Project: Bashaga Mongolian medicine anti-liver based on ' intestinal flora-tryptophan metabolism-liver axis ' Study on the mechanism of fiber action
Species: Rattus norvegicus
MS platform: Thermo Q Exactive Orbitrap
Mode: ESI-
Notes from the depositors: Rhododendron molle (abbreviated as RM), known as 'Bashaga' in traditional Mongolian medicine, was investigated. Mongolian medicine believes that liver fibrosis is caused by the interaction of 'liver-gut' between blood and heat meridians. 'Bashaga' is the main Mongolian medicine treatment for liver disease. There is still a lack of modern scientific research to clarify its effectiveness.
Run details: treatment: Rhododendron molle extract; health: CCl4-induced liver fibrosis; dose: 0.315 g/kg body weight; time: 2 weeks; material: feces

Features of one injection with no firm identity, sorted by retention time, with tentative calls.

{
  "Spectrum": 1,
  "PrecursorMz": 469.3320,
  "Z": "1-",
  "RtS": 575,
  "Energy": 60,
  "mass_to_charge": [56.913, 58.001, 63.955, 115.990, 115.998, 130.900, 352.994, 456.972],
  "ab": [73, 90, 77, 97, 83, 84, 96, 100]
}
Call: Tentative composition C30H45O4-. Much of the strong signal is not assigned to this ion.

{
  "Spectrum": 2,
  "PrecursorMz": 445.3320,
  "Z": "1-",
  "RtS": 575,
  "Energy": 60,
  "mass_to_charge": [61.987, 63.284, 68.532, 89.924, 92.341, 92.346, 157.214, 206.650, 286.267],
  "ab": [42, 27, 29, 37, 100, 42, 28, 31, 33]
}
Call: Tentative composition C28H45O4-. Much of the strong signal is not assigned to this ion.

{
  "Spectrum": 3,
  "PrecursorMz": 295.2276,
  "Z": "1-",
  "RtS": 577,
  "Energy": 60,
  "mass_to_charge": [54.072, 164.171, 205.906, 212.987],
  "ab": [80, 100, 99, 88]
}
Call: The ion is C18H31O3-. Much of the strong signal is not assigned to this ion.
